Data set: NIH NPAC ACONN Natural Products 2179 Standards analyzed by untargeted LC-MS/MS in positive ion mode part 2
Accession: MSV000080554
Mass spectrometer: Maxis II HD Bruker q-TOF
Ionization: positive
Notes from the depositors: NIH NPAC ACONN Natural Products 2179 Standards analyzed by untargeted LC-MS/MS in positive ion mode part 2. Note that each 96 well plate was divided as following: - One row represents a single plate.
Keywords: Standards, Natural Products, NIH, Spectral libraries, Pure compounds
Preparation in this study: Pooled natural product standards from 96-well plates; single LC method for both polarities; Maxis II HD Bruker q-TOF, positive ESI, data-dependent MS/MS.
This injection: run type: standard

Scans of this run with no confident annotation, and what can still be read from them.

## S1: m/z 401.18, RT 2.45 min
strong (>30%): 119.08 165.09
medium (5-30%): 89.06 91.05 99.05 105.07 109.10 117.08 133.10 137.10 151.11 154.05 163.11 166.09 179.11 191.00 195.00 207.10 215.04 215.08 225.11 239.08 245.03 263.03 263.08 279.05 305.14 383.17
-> Tentative composition C19H29O9+. Estimated probability 0.55.

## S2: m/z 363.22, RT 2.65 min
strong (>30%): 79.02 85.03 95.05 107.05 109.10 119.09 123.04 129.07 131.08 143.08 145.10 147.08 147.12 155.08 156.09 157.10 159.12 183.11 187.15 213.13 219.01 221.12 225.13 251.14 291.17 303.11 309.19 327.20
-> Tentative composition C21H31O5+. Estimated probability 0.88.
Ranked candidates for C21H30O5 [M+H]+: Poststerone, CC(=O)C1CCC2(O)C3=CC(=O)C4CC(O)C(O)CC4(C)C3CCC12C 0.10; something else 0.90

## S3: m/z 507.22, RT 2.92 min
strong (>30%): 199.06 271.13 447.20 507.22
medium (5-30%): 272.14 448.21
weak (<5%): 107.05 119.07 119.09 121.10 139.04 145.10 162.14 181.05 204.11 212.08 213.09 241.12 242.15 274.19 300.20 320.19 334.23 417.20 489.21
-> Tentative composition C24H36NaO10+. Estimated probability 0.78.

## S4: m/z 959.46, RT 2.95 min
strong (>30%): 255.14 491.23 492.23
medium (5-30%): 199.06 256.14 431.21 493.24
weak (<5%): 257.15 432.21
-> Likely formula C24H36O9 ([2M+Na]+, ion C48H72NaO18+). Another ion of the same compound would help confirm this. Estimated probability 0.80.

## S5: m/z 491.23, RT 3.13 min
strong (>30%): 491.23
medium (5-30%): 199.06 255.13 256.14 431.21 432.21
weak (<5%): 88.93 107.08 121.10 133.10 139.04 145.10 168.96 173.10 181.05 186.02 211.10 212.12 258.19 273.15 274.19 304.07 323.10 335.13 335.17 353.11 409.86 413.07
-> Likely formula C24H36O9 ([M+Na]+, ion C24H36NaO9+). Class: Prenol lipids. Estimated probability 0.86.
Ranked candidates for C24H36O9 [M+Na]+: CC(=O)OC(C)C(C)(O)C(=O)OC1CCC2(C)CC(=O)C(C(C)(C)O)=CC2C1(C)OC(C)=O 0.18; CC(=O)OC(C)(C(=O)OC1CCC2(C)CC(=O)C(C(C)(C)O)=CC2C1(C)OC(C)=O)C(C)O 0.05; something else 0.77

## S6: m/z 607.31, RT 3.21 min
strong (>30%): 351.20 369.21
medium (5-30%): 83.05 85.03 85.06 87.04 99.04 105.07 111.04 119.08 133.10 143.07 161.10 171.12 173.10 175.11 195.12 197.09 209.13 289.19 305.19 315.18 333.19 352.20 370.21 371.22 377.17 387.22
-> [M+H]+ of C32H46O11; probably COC1C(O)C(C)OC(OC2C=C3C(OC(C)=O)CC4(O)C(CCC5(C)C(C6=CC(=O)OC6)CCC54O)C3(C)CC2)C1O or a near isomer. Estimated probability 0.77.
Ranked candidates for C32H46O11 [M+H]+: COC1C(O)C(C)OC(OC2C=C3C(OC(C)=O)CC4(O)C(CCC5(C)C(C6=CC(=O)OC6)CCC54O)C3(C)CC2)C1O 0.77; COC1C(O)C(C)OC(OC2CCC3(C)C(C2)CC2OC24C3CCC2(C)C(C3=CC(=O)OC3)C(OC(C)=O)CC24O)C1O (in silico) 0.03; something else 0.20

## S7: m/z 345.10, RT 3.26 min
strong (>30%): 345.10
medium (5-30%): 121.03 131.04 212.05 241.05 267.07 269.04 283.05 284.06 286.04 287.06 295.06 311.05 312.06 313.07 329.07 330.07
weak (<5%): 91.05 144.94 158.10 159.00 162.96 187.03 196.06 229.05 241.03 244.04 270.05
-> [M+H]+ of C18H16O7; a weak lead is Penduletin, COc1cc2oc(-c3ccc(O)cc3)c(OC)c(=O)c2c(O)c1OC or something close to it.

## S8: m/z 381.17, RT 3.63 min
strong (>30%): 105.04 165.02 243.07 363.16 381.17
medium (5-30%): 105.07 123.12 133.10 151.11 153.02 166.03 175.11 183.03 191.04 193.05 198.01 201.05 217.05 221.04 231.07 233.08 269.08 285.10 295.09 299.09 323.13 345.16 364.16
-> Likely formula C23H24O5 ([M+H]+, ion C23H25O5+). Estimated probability 0.82.
